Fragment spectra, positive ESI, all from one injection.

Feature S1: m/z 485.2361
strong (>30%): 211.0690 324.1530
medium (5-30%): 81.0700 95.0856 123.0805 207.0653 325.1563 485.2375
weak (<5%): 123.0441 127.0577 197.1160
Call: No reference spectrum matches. No confident formula. Small ions: 123.0805 C8H11O+, 95.0856 C7H11+, 81.0700 C6H9+. RT 4.2 min.

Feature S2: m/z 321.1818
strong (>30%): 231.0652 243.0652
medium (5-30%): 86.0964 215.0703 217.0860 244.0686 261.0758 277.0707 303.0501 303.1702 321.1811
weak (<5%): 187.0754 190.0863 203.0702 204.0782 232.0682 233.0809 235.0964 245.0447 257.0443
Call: Ion formula probably C17H25N2O4+. A better scan would help confirm this. Some main peaks are unassigned, so the spectrum may be mixed. RT 4.3 min.

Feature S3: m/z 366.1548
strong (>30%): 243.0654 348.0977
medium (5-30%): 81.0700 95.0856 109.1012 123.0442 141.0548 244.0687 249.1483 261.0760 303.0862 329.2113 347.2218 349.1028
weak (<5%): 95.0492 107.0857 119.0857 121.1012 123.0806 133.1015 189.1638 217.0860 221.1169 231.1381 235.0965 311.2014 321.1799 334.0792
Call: Ion formula probably C18H24NO7+. Some main peaks are unassigned, so the spectrum may be mixed. RT 4.2 min.

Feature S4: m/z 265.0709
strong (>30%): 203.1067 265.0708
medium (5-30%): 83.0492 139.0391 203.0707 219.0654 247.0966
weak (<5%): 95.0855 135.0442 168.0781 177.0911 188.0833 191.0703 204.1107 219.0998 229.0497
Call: Ion C13H13O6+, likely [M+H]+ of C13H12O6; structure open. RT 4.3 min.

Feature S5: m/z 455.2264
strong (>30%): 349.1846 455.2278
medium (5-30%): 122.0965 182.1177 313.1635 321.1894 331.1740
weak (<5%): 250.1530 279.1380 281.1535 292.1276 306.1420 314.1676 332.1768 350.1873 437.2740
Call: Ion C22H32N4NaO5+, likely [M+Na]+ of C22H32N4O5; structure open. Confidence 0.80. RT 4.2 min.
Structure candidates for C22H32N4O5 [M+Na]+, most likely first: 0.51 CC(C)CC1NC(=O)C(C)N(C)C(=O)CNC(=O)C(C(O)c2ccccc2)N(C)C1=O; 0.49 none of these
Peaks: m/z 455.2278 precursor; m/z 349.1846 C15H26N4NaO4+ (loss of C7H6O); m/z 331.1740 C15H24N4NaO3+ (loss of C7H8O2); m/z 321.1894 C14H26N4NaO3+ (loss of C8H6O2); m/z 313.1635 C15H22N4NaO2+ (loss of C7H10O3); m/z 306.1420 C13H21N3NaO4+ (loss of C9H11NO); m/z 281.1535 C19H21O2+ (loss of C3H11N4NaO3); m/z 182.1177 C10H16NO2+; m/z 122.0965 C8H12N+

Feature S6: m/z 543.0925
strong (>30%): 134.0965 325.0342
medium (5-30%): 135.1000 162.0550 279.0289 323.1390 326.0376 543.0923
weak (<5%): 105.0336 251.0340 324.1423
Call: Ion formula C29H19O11+; adduct and structure open. A better scan would help confirm this. Some main peaks are unassigned, so the spectrum may be mixed. RT 4.2 min.

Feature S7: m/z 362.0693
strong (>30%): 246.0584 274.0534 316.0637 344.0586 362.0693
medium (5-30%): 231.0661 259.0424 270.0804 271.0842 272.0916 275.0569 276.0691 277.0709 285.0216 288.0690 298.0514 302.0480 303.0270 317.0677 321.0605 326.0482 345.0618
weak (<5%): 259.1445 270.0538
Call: Reads as iron adduct ion (FeC16H20NO5+). Confidence 0.55. RT 4.3 min.

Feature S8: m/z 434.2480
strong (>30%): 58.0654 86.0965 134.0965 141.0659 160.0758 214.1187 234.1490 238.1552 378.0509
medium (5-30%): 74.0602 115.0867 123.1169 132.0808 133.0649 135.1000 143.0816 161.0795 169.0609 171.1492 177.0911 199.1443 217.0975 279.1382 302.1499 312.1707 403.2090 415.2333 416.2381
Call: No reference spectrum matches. Formula candidates: C23H36N3O3S+ (86% of fragment height). Precursor loses H2O to 416.2381. Small ions: 171.1492 C9H19N2O+, 169.0609 C7H9N2O3+, 143.0816 C6H11N2O2+, 141.0659 C6H9N2O2+, 134.0965 C9H12N+, 132.0808 C9H10N+, 123.1169 C9H15+, 115.0867 C5H11N2O+, 86.0965 C5H12N+, 74.0602 C3H8NO+, 58.0654 C3H8N+. RT 4.3 min.

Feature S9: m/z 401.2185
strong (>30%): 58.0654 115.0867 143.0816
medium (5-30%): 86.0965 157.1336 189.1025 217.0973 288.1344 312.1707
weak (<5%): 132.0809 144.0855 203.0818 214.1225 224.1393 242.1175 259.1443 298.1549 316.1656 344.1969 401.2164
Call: [M+H]+ of C21H28N4O4; a weak lead is CC(C)CC1NC(=O)C(C)N(C)C(=O)CNC(=O)C(=Cc2ccccc2)NC1=O or something close to it. Confidence 0.51. RT 4.3 min.
Structure candidates for C21H28N4O4 [M+H]+, most likely first: 0.28 CC(C)CC1NC(=O)C(C)N(C)C(=O)CNC(=O)C(=Cc2ccccc2)NC1=O; 0.72 none of these
Peaks: m/z 401.2164 precursor; m/z 344.1969 C19H26N3O3+ (loss of C2H3NO); m/z 312.1707 C18H22N3O2+ (loss of C3H7NO2); m/z 298.1549 C17H20N3O2+ (loss of C4H9NO2); m/z 288.1344 C15H18N3O3+ (loss of C6H11NO); m/z 259.1443 C15H19N2O2+ (loss of C6H10N2O2); m/z 217.0973 C12H13N2O2+ (loss of C9H16N2O2); m/z 214.1225 C14H16NO+ (loss of C7H13N3O3); m/z 189.1025 C11H13N2O+; m/z 157.1336 C8H17N2O+; m/z 143.0816 C6H11N2O2+; m/z 115.0867 C5H11N2O+; m/z 86.0965 C5H12N+; m/z 58.0654 C3H8N+

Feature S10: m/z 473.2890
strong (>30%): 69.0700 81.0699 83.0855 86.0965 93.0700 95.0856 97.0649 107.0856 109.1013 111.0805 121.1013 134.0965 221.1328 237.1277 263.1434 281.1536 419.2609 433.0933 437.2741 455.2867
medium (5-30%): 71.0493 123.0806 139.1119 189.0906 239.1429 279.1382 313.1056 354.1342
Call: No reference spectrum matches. No confident formula. Small ions: 139.1119 C9H15O+, 134.0965 C9H12N+, 123.0806 C8H11O+, 111.0805 C7H11O+, 109.1013 C8H13+, 107.0856 C8H11+, 97.0649 C6H9O+, 95.0856 C7H11+, 93.0700 C7H9+, 86.0965 C5H12N+, 83.0855 C6H11+, 81.0699 C6H9+, 71.0493 C4H7O+, 69.0700 C5H9+. RT 4.3 min.

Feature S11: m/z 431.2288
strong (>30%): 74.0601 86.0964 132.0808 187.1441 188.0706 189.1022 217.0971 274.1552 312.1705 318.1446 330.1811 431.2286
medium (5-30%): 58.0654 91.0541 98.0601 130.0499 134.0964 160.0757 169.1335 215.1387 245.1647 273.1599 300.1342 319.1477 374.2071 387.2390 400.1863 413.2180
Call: [M+H]+ of C22H30N4O5; a weak lead is CC(C)CC1NC(=O)C(CO)N(C)C(=O)CNC(=O)C(=Cc2ccccc2)N(C)C1=O or something close to it. Class: Carboxylic acids and derivatives. Confidence 0.52. RT 4.3 min.
Structure candidates for C22H30N4O5 [M+H]+, most likely first: 0.38 CC(C)CC1NC(=O)C(CO)N(C)C(=O)CNC(=O)C(=Cc2ccccc2)N(C)C1=O; 0.03 CCC(C)C1NC(=O)C(CO)N(C)C(=O)CNC(=O)C(=Cc2ccccc2)N(C)C1=O (in silico); 0.59 none of these
Peaks: m/z 431.2286 precursor; m/z 413.2180 C22H29N4O4+ (loss of H2O); m/z 400.1863 C21H26N3O5+ (loss of CH5N); m/z 387.2390 C21H31N4O3+ (loss of CO2); m/z 374.2071 C20H28N3O4+ (loss of C2H3NO); m/z 330.1811 C18H24N3O3+ (loss of C4H7NO2); m/z 318.1446 C16H20N3O4+ (loss of C6H11NO); m/z 312.1705 C18H22N3O2+ (loss of C4H9NO3); m/z 300.1342 C16H18N3O3+ (loss of C6H13NO2); m/z 274.1552 C15H20N3O2+ (loss of C7H11NO3); m/z 273.1599 C16H21N2O2+ (loss of C6H10N2O3); m/z 245.1647 C15H21N2O+ (loss of C7H10N2O4); m/z 217.0971 C12H13N2O2+; m/z 215.1387 C10H19N2O3+; m/z 189.1022 C11H13N2O+; m/z 188.0706 C11H10NO2+; m/z 187.1441 C9H19N2O2+; m/z 169.1335 C9H17N2O+; m/z 160.0757 C10H10NO+; m/z 134.0964 C9H12N+; m/z 132.0808 C9H10N+; m/z 130.0499 C5H8NO3+; m/z 98.0601 C5H8NO+; m/z 91.0541 C7H7+; m/z 86.0964 C5H12N+; m/z 74.0601 C3H8NO+; m/z 58.0654 C3H8N+

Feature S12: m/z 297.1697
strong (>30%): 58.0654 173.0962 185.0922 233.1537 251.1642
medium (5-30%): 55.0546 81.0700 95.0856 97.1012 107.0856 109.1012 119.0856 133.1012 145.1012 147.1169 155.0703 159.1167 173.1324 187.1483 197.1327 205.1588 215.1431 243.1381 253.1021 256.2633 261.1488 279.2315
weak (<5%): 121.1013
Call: Ion C16H25O5+, likely [M+H]+ of C16H24O5; structure open. Confidence 0.76. RT 4.3 min.
Peaks: m/z 261.1488 C16H21O3+ (loss of 2 H2O); m/z 251.1642 C15H23O3+ (loss of CH2O2); m/z 243.1381 C16H19O2+ (loss of 3 H2O); m/z 233.1537 C15H21O2+ (loss of CH2O2 + H2O); m/z 215.1431 C15H19O+ (loss of CH6O4); m/z 205.1588 C14H21O+ (loss of C2H4O4); m/z 197.1327 C15H17+ (loss of CH8O5); m/z 187.1483 C14H19+ (loss of C2H6O5); m/z 173.1324 C13H17+ (loss of C3H8O5); m/z 159.1167 C12H15+ (loss of C4H10O5); m/z 155.0703 C8H11O3+ (loss of C8H14O2); m/z 147.1169 C11H15+ (loss of C5H10O5); m/z 145.1012 C11H13+ (loss of C5H12O5); m/z 133.1012 C10H13+ (loss of C6H12O5); m/z 119.0856 C9H11+ (loss of C7H14O5); m/z 109.1012 C8H13+ (loss of C8H12O5); m/z 107.0856 C8H11+ (loss of C8H14O5); m/z 97.1012 C7H13+; m/z 95.0856 C7H11+; m/z 81.0700 C6H9+; m/z 55.0546 C4H7+

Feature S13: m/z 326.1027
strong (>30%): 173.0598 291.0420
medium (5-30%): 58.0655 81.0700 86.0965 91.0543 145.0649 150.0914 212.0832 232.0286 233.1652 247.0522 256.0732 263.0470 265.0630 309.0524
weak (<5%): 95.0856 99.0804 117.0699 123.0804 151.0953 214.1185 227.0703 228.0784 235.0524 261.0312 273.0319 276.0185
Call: Ion formula C18H16NO5+; adduct and structure open. Some main peaks are unassigned, so the spectrum may be mixed. RT 4.3 min.

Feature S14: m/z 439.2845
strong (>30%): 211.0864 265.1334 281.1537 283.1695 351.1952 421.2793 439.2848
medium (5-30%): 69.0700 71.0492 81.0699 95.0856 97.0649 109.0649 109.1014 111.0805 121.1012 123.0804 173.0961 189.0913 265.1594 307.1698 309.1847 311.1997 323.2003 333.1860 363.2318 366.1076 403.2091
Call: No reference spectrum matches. No confident formula. Small ions: 123.0804 C8H11O+, 111.0805 C7H11O+, 109.1014 C8H13+, 109.0649 C7H9O+, 97.0649 C6H9O+, 95.0856 C7H11+, 81.0699 C6H9+, 71.0492 C4H7O+, 69.0700 C5H9+. RT 4.3 min.

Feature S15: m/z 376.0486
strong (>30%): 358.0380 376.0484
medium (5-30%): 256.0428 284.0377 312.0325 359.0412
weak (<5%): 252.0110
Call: Ion C17H14NO7S+, likely [M+H]+ of C17H13NO7S; structure open. Confidence 0.82. RT 4.3 min.
Peaks: m/z 376.0484 precursor; m/z 358.0380 C17H12NO6S+ (loss of H2O); m/z 312.0325 C16H10NO4S+ (loss of CH2O2 + H2O); m/z 284.0377 C15H10NO3S+ (loss of C2H4O4); m/z 256.0428 C14H10NO2S+ (loss of C3H4O5)

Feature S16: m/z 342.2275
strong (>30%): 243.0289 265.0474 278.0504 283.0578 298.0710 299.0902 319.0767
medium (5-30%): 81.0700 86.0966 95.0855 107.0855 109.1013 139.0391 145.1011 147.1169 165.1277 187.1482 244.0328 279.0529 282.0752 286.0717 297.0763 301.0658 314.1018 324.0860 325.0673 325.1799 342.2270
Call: Ion formula C18H32NO5+; adduct and structure open. A better scan would help confirm this. RT 4.3 min.

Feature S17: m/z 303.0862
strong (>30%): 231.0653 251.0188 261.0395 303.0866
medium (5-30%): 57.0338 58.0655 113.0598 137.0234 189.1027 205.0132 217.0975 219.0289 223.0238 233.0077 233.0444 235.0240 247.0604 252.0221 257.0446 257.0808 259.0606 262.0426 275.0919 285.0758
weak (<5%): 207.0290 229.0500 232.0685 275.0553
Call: Ion formula C16H15O6+; adduct and structure open. Confidence 0.99. RT 4.2 min.
Peaks: m/z 303.0866 precursor; m/z 285.0758 C16H13O5+ (loss of H2O); m/z 275.0919 C15H15O5+ (loss of CO); m/z 275.0553 C14H11O6+ (loss of C2H4); m/z 261.0395 C13H9O6+ (loss of C3H6); m/z 259.0606 C14H11O5+ (loss of C2H4O); m/z 257.0808 C15H13O4+ (loss of CH2O2); m/z 257.0446 C14H9O5+ (loss of C2H6O); m/z 247.0604 C13H11O5+ (loss of C3H4O); m/z 235.0240 C11H7O6+ (loss of C5H8); m/z 233.0444 C12H9O5+ (loss of C4H6O); m/z 231.0653 C13H11O4+ (loss of C3H4O2); m/z 229.0500 C13H9O4+ (loss of C3H6O2); m/z 223.0238 C10H7O6+ (loss of C6H8); m/z 219.0289 C11H7O5+ (loss of C5H8O); m/z 207.0290 C10H7O5+ (loss of C6H8O); m/z 137.0234 C7H5O3+ (loss of C9H10O3); m/z 113.0598 C6H9O2+ (loss of C10H6O4); m/z 57.0338 C3H5O+

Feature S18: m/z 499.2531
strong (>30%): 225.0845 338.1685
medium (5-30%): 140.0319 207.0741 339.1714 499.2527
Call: Ion formula probably C24H36N4NaO6+. Confidence 0.54. RT 4.3 min.
Peaks: m/z 499.2527 precursor; m/z 338.1685 C14H25N3NaO5+ (loss of C10H11NO); m/z 225.0845 C8H14N2NaO4+; m/z 207.0741 C8H12N2NaO3+; m/z 140.0319 C4H7NNaO3+

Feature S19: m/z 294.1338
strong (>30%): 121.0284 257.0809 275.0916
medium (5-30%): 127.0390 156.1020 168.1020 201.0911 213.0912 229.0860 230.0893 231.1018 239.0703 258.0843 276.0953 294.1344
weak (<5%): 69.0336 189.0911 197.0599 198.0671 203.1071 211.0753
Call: Ion formula probably C15H20NO5+. Some main peaks are unassigned, so the spectrum may be mixed. RT 4.2 min.

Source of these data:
Species: Alternaria
Acquired on: Q Exactive
Run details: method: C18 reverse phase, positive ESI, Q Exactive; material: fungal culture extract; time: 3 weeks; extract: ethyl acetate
Title: Chemical and Genetic Fungal Diversity
